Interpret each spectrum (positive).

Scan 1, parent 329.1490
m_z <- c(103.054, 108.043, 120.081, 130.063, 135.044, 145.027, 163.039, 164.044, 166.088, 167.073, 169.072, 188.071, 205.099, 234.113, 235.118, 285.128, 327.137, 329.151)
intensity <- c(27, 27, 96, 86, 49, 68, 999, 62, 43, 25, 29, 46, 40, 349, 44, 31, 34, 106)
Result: Ion C18H21N2O4+, likely [M+H]+ of C18H20N2O4; structure open. Estimated probability 0.71. Retention time: 2.5 min.
Fragment ions: 120.081 C8H10N+ | 135.044 C8H7O2+ | 163.039 C9H7O3+ | 188.071 C11H10NO2+ | 234.113 C13H16NO3+ | 329.151 C18H21N2O4+ (precursor)
Ranked candidates for C18H20N2O4 [M+H]+: O=Cc1ccn(CCCCNC(=O)C=Cc2ccc(O)c(O)c2)c1: 39% | not listed: 61%

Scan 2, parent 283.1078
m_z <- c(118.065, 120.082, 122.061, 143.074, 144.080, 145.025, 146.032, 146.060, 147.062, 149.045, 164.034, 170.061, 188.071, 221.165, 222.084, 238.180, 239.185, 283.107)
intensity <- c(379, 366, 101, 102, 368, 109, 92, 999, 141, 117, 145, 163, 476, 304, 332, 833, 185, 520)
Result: Ion C16H15N2O3+, likely [M+H]+ of C16H14N2O3; structure open. Estimated probability 0.78. Retention time: 2.8 min.
Fragment ions: 118.065 C8H8N+ | 122.061 C7H8NO+ | 144.080 C10H10N+ | 146.060 C9H8NO+ | 164.034 C8H6NO3+ | 170.061 C11H8NO+ | 188.071 C11H10NO2+ | 283.107 C16H15N2O3+ (precursor)

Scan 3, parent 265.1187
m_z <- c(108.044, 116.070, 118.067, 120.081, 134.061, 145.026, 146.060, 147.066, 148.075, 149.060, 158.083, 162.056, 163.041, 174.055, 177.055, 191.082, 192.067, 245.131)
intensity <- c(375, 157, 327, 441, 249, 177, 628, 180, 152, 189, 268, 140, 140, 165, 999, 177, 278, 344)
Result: Neutral losses: C3H9NO2 to 174.055. Fragments with one fitting formula: 120.081 C8H10N+, 108.044 C6H6NO+. Often a marker: 120.081 (phenylalanine immonium); isomers are possible. Candidate ion formulas, none certain: C13H17N2O4+ (51% of fragment height). Retention time: 2.5 min.

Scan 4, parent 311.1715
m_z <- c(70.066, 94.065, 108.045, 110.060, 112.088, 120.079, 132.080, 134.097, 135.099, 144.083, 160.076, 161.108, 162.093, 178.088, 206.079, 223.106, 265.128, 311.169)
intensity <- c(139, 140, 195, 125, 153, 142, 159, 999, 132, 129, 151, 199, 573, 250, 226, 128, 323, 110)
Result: Fragments with one fitting formula: 161.108 C10H13N2+, 134.097 C9H12N+, 110.060 C6H8NO+, 108.045 C6H6NO+, 94.065 C6H8N+. Retention time: 2.6 min.

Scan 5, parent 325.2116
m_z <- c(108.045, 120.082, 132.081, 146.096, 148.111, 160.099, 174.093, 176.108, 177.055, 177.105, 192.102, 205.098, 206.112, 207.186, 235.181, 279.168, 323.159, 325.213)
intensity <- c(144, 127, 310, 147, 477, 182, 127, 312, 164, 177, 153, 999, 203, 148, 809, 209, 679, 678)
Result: Fragments with one fitting formula: 146.096 C10H12N+, 132.081 C9H10N+, 108.045 C6H6NO+. Retention time: 2.7 min.

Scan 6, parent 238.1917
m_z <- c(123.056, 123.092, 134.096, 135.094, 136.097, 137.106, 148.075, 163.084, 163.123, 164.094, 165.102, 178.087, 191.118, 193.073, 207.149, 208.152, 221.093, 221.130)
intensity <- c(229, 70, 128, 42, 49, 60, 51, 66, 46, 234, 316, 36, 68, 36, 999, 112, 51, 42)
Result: Tentative composition C13H24N3O+. Estimated probability 0.56. Retention time: 2.8 min.
Fragment ions: 123.056 C6H7N2O+ | 123.092 C7H11N2+ | 134.096 C9H12N+ | 163.123 C10H15N2+ | 164.094 C9H12N2O+• | 165.102 C9H13N2O+ | 207.149 C12H19N2O+

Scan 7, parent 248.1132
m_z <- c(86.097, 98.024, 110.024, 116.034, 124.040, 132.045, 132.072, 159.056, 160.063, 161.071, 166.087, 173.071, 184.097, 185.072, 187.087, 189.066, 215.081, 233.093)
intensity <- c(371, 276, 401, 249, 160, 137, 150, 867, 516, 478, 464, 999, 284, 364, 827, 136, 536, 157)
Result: Tentative composition C10H18NO6+. Much of the strong signal is not assigned to this ion. Retention time: 2.9 min.

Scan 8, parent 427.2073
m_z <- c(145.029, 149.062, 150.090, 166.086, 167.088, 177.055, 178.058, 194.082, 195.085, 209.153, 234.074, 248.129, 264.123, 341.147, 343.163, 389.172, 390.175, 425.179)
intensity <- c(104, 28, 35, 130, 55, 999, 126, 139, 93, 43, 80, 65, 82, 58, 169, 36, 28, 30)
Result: Ion C20H31N2O8+, likely [M+H]+ of C20H30N2O8; structure open. A better scan would help confirm this. Estimated probability 0.73. Retention time: 2.5 min.
Fragment ions: 145.029 C9H5O2+ | 166.086 C9H12NO2+ | 177.055 C10H9O3+ | 194.082 C10H12NO3+ | 209.153 C13H21O2+ | 248.129 C14H18NO3+ | 264.123 C14H18NO4+ | 343.163 C16H25NO7+•
Ranked candidates for C20H30N2O8 [M+H]+: COc1cc(C=CC(=O)NCCCCNCC(=O)C(O)C(O)C(O)CO)ccc1O (in silico): 15% | not listed: 85%

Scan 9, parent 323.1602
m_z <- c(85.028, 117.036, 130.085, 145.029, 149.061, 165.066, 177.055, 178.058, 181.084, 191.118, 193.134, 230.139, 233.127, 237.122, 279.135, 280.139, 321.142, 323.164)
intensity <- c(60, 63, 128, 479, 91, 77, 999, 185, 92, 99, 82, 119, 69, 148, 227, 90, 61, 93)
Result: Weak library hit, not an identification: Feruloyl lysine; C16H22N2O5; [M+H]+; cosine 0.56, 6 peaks. Retention time: 2.6 min.

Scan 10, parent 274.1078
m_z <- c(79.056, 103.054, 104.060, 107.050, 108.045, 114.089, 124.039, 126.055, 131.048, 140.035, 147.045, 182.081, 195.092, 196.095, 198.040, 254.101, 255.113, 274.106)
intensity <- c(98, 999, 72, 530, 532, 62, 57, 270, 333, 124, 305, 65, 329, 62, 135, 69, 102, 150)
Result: Ion C15H16NO4+, likely [M+H]+ of C15H15NO4; structure open. Estimated probability 0.72. Retention time: 2.8 min.
Fragment ions: 103.054 C8H7+ | 107.050 C7H7O+ | 108.045 C6H6NO+ | 124.039 C6H6NO2+ | 126.055 C6H8NO2+ | 131.048 C9H7O+ | 140.035 C6H6NO3+ | 147.045 C9H7O2+ | 182.081 C9H12NO3+ | 274.106 C15H16NO4+ (precursor)

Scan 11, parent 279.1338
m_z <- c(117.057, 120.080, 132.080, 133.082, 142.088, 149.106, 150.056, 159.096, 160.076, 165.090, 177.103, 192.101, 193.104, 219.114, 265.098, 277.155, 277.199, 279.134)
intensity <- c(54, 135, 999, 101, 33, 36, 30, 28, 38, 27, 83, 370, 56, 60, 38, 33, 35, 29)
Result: Tentatively COCC(=O)N(c1c(C)cccc1C)N1CCOC1=O (C14H18N2O4, [M+H]+). Estimated probability 0.53. Retention time: 2.6 min.
Fragment ions: 120.080 C8H10N+ | 132.080 C9H10N+ | 177.103 C10H13N2O+ | 192.101 C11H14NO2+ | 279.134 C14H19N2O4+ (precursor)
Ranked candidates for C14H18N2O4 [M+H]+: COCC(=O)N(c1c(C)cccc1C)N1CCOC1=O: 53% | not listed: 47%

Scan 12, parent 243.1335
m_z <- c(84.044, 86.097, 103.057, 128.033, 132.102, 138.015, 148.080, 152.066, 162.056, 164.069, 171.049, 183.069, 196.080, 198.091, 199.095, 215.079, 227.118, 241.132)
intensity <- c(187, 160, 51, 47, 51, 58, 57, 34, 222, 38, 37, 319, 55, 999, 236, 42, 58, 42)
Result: Tentative composition C11H19N2O4+. A better scan would help confirm this. Much of the strong signal is not assigned to this ion. Retention time: 2.6 min.

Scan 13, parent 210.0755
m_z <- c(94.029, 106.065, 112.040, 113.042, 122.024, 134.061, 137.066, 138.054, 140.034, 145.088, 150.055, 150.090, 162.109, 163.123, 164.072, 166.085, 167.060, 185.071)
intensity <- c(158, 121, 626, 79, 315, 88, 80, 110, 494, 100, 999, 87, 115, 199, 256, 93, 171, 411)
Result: Tentative composition C10H12NO4+. Another ion of the same compound would help confirm this. Estimated probability 0.58. Retention time: 2.9 min.
Fragment ions: 94.029 C5H4NO+ | 106.065 C7H8N+ | 112.040 C5H6NO2+ | 122.024 C6H4NO2+ | 134.061 C8H8NO+ | 140.034 C6H6NO3+ | 150.055 C8H8NO2+ | 164.072 C9H10NO2+

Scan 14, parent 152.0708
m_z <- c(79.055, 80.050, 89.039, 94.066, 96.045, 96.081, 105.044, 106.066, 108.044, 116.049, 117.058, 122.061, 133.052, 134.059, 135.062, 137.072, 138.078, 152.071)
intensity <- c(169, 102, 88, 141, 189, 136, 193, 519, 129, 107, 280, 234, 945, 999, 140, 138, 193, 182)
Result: Tentative composition C8H10NO2+. Possibly formed in the source. Estimated probability 0.64. Retention time: 3.0 min.
Fragment ions: 79.055 C6H7+ | 80.050 C5H6N+ | 89.039 C7H5+ | 94.066 C6H8N+ | 96.045 C5H6NO+ | 96.081 C6H10N+ | 106.066 C7H8N+ | 108.044 C6H6NO+ | 116.049 C8H6N+ | 117.058 C8H7N+• | 122.061 C7H8NO+ | 133.052 C8H7NO+• | 134.059 C8H8NO+ | 152.071 C8H10NO2+ (precursor)

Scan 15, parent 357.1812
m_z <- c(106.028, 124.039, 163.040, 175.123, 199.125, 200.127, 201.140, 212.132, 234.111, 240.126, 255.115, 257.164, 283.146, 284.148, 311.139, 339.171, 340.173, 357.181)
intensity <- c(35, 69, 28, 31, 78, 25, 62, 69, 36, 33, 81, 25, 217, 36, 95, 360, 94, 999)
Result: Neutral losses: H2O to 339.171, C2H6O to 311.139. Fragments with one fitting formula: 124.039 C6H6NO2+. Retention time: 2.7 min.

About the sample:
Source given for the study: food metagenome
Instrument: maXis
Method: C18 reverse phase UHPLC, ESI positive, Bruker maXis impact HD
Food category: food_source_plant
Extract: ethanol-water (19:1)
Setting: solid material, frozen
Material: paprika_ground
Title: GFOP - Food - Beverage - Data set 1
Tags: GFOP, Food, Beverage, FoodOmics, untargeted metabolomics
